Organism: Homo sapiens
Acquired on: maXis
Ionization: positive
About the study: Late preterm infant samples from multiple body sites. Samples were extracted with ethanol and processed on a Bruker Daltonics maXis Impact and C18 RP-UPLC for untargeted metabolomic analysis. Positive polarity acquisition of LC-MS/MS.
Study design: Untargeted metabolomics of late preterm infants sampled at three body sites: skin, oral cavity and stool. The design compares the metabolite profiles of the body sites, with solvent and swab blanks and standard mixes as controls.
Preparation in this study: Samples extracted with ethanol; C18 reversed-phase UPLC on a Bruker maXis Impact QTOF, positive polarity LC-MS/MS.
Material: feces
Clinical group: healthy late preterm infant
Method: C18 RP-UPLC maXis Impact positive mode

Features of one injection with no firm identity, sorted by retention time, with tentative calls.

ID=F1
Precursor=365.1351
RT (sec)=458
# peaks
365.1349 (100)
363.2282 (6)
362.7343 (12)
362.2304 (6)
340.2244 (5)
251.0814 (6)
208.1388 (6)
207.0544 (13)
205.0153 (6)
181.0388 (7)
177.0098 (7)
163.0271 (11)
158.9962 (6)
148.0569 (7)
Tentative composition C20H22NaO5+. A better scan would help confirm this.

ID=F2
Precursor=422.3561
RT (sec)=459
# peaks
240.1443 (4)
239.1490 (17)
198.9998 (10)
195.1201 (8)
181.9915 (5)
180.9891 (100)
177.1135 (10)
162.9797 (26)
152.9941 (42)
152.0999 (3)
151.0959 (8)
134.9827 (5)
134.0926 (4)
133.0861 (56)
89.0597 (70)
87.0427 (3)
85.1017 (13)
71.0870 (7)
Low-mass fragments fit 89.0597 C4H9O2+, 85.1017 C6H13+, 71.0870 C5H11+. Possible markers: 89.0597 (polyethylene glycol unit).

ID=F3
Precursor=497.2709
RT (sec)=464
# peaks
497.2721 (100) C24H42NaO9+ (precursor)
495.3401 (3)
494.5618 (3)
494.3069 (3)
442.2129 (3)
441.2078 (20) C20H34NaO9+
396.2056 (3)
395.2089 (3) C21H31O7+
385.1447 (3) C16H26NaO9+
367.2112 (4)
283.1736 (12) C12H27O7+
261.1087 (5)
239.1500 (4) C10H23O6+
184.0760 (3)
177.1122 (9) C8H17O4+
133.0849 (17) C6H13O3+
89.0599 (5) C4H9O2+
85.1000 (3) C6H13+
Tentative composition C24H42NaO9+. A better scan would help confirm this. Estimated probability 0.75.

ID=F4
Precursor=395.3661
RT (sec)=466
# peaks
395.3657 (66) C29H47+ (precursor)
255.2104 (12) C19H27+
213.1625 (16) C16H21+
199.1480 (21) C15H19+
185.1317 (13) C14H17+
173.1329 (24) C13H17+
161.1321 (21) C12H17+
160.1200 (12)
159.1169 (100) C12H15+
157.1011 (28) C12H13+
149.1325 (13) C11H17+
147.1167 (59) C11H15+
146.1045 (15)
145.1011 (95) C11H13+
143.0849 (11) C11H11+
135.1167 (15) C10H15+
133.1009 (54) C10H13+
131.0856 (29) C10H11+
123.1162 (12) C9H15+
121.1018 (11) C9H13+
119.0841 (15) C9H11+
117.0706 (15) C9H9+
109.1013 (21) C8H13+
107.0861 (21) C8H11+
105.0699 (26) C8H9+
95.0860 (30) C7H11+
91.0542 (11) C7H7+
81.0705 (26) C6H9+
Ion C29H47+, likely [M+H-2H2O]+ of C29H50O2; structure open. Estimated probability 0.90.

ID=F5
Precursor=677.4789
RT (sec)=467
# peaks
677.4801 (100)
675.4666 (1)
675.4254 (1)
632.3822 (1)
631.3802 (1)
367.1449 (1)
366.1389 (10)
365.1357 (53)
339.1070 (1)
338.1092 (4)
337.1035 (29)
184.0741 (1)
Tentative composition C34H70NaO11+. Another ion of the same compound would help confirm this.

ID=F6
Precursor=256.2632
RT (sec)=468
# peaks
256.2641 (100) C16H34NO+ (precursor)
223.0495 (4)
149.0127 (3)
116.1061 (4) C6H14NO+
102.0911 (11) C5H12NO+
88.0752 (11) C4H10NO+
[M+H]+ of C16H33NO; a weak lead is Palmitamide, CCCCCCCCCCCCCCCC(N)=O or something close to it. Estimated probability 0.52.
Structure candidates for C16H33NO [M+H]+, most likely first: Palmitamide, CCCCCCCCCCCCCCCC(N)=O (41%); other (59%)

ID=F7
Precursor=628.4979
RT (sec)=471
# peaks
628.5004 (20) C32H70NO10+ (precursor)
625.3766 (8)
625.0355 (26)
612.4756 (15)
611.4627 (16)
427.3661 (8)
415.2520 (12) C18H39O10+
409.1247 (9)
407.0541 (10)
371.2313 (11) C16H35O9+
337.1055 (12)
329.3086 (14)
261.1094 (10)
241.2506 (9) C16H33O+
221.1384 (12) C10H21O5+
197.2292 (14)
177.1116 (65) C8H17O4+
155.1791 (8) C11H23+
149.0573 (14)
141.1658 (12)
133.0854 (100) C6H13O3+
127.1483 (8) C9H19+
117.0874 (9)
113.1328 (7) C8H17+
99.1151 (10) C7H15+
89.0602 (39) C4H9O2+
85.1015 (18) C6H13+
Ion C32H70NO10+, likely [M+NH4]+ of C32H66O10; structure open. Estimated probability 0.95.
Structure candidates for C32H66O10 [M+NH4]+, most likely first: CCCCCCCCCCCCCCOCCOCCOCCOCCOCCOCCOCCOCCOCCO (30%); other (70%)

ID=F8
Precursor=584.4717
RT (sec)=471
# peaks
568.4550 (7)
567.4482 (18) C30H63O9+
529.3655 (7)
409.3428 (26)
372.2341 (7)
371.2282 (28) C16H35O9+
329.3031 (10)
285.2733 (13)
279.0725 (17)
271.3197 (7)
270.3161 (45) C18H40N+
223.0462 (13)
221.1364 (19) C10H21O5+
197.2262 (12) C14H29+
177.1114 (41) C8H17O4+
149.0540 (7)
133.0855 (100) C6H13O3+
127.1483 (9) C9H19+
117.0908 (12) C6H13O2+
89.0597 (51) C4H9O2+
85.0955 (7)
Tentative composition C30H66NO9+. Estimated probability 0.71.

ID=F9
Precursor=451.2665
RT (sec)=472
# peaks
451.2664 (100) C23H40NaO7+ (precursor)
449.3046 (1)
449.2408 (2)
448.3035 (1)
435.3235 (1)
396.2063 (3)
395.2017 (10) C19H32NaO7+
339.1448 (2) C15H24NaO7+
239.1442 (2) C17H19O+
233.1537 (3) C15H21O2+
229.1592 (2) C16H21O+
205.1592 (3) C14H21O+
149.0594 (1) C9H9O2+
133.0856 (2) C6H13O3+
105.0336 (1) C7H5O+
89.0621 (3)
Ion C23H40NaO7+, likely [M+Na]+ of C23H40O7; structure open. Another ion of the same compound would help confirm this. Estimated probability 0.77.

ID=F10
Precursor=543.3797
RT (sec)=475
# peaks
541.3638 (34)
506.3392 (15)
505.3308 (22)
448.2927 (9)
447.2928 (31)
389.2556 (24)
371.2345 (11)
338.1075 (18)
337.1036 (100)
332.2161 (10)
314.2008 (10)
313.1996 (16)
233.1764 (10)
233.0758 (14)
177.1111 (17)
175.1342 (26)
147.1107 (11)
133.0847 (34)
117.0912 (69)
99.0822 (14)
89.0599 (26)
Low-mass fragments fit 147.1107 C6H15N2O2+, 99.0822 C6H11O+, 89.0599 C4H9O2+. Possible markers: 89.0599 (polyethylene glycol unit).

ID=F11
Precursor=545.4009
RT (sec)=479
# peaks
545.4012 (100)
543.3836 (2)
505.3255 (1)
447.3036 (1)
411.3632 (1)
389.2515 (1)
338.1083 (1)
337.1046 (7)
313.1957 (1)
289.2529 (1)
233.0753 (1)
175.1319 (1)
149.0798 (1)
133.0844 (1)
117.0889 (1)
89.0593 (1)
Tentative composition C28H58NaO8+. Another ion of the same compound would help confirm this.

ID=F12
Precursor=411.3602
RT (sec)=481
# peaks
411.3611 (100) C29H47O+ (precursor)
378.4128 (16)
159.1162 (18) C12H15+
123.1168 (14) C9H15+
109.1011 (17) C8H13+
105.0697 (12) C8H9+
Tentative composition C29H47O+. Estimated probability 0.81.
Structure candidates for C29H46O [M+H]+, most likely first: 4alpha-methyl-5alpha-ergosta-8,14,24(28)-trien-3beta-ol, C=C(CCC(C)C1CC=C2C3=C(CCC21C)C1(C)CCC(O)C(C)C1CC3)C(C)C (35%); C=C(C)CCCC(C)C1CC=C2C3=C(CCC21C)C1(C)CCC(O)C(C)(C)C1CC3 (8%); CCCCCCCCC(=O)CCC=C(C)C=CC=C(C)C=CC1=C(C)CCCC1C (6%); other (51%)

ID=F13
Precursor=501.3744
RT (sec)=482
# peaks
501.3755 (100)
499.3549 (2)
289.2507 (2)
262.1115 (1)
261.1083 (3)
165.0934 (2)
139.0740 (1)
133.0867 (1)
Tentative composition C26H54NaO7+. Another ion of the same compound would help confirm this.

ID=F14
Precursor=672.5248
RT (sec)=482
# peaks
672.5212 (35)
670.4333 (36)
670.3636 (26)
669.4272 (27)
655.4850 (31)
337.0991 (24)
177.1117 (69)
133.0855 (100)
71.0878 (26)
Ion formula C34H74NO11+; adduct and structure open. A better scan would help confirm this.

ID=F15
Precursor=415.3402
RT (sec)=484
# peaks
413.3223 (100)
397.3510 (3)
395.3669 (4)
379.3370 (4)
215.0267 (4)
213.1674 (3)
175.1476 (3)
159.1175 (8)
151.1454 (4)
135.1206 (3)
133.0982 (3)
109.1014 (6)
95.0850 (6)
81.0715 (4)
Tentative composition C24H47O5+. Another ion of the same compound would help confirm this.

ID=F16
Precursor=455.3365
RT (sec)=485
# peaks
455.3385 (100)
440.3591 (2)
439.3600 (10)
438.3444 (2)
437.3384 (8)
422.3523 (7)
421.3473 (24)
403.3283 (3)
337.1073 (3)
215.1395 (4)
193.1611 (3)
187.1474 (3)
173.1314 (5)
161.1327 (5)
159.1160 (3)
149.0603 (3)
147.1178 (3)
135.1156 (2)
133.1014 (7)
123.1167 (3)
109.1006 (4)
Tentative composition C24H48NaO6+. Another ion of the same compound would help confirm this.

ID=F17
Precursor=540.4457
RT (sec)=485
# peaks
537.3414 (10)
523.4146 (26) C28H59O8+
503.3148 (9)
498.2861 (15)
497.2782 (27)
445.2631 (10)
337.1017 (12)
327.2021 (11) C14H31O8+
311.1858 (12)
282.2790 (10) C18H36NO+
264.2665 (12) C18H34N+
197.2272 (12) C14H29+
177.1104 (25)
133.0864 (100)
115.0751 (47) C6H11O2+
103.0740 (12) C5H11O2+
99.1170 (9) C7H15+
97.1009 (17) C7H13+
97.0653 (18) C6H9O+
89.0595 (59)
85.1000 (21) C6H13+
71.0862 (12) C5H11+
[M+NH4]+ of C28H58O8; a weak lead is CCCCCCCCCCCCCCOCCOCCOCCOCCOCCOCCOCCO or something close to it. A better scan would help confirm this. Estimated probability 0.53.
Structure candidates for C28H58O8 [M+NH4]+, most likely first: CCCCCCCCCCCCCCOCCOCCOCCOCCOCCOCCOCCO (53%); other (47%)

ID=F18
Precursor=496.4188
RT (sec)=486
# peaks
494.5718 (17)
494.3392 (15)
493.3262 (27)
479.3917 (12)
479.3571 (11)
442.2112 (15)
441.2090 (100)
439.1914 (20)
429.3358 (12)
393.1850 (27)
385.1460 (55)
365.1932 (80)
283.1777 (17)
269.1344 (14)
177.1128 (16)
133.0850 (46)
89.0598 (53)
Tentative composition C26H58NO7+. A better scan would help confirm this. Much of the strong signal is not assigned to this ion.

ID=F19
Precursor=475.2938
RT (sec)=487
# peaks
473.3251 (9)
472.3395 (8)
443.3458 (4)
419.2362 (11) C24H36O4P+
364.1750 (12)
363.1722 (96) C20H28O4P+
308.1139 (12)
307.1083 (100) C16H20O4P+
285.0629 (5)
252.0501 (11)
251.0464 (86)
217.1599 (4)
163.0754 (4)
157.0131 (4)
147.1151 (4) C11H15+
145.0959 (4)
139.0037 (12)
133.0866 (4)
105.0689 (4)
[M+H]+ of C28H43O4P; best candidate, uncertain: bis(2,4-ditert-butylphenyl) hydrogen phosphate, CC(C)(C)c1ccc(OP(=O)(O)Oc2ccc(C(C)(C)C)cc2C(C)(C)C)c(C(C)(C)C)c1. Estimated probability 0.57.
Structure candidates for C28H43O4P [M+H]+, most likely first: bis(2,4-ditert-butylphenyl) hydrogen phosphate, CC(C)(C)c1ccc(OP(=O)(O)Oc2ccc(C(C)(C)C)cc2C(C)(C)C)c(C(C)(C)C)c1 (57%); other (43%)
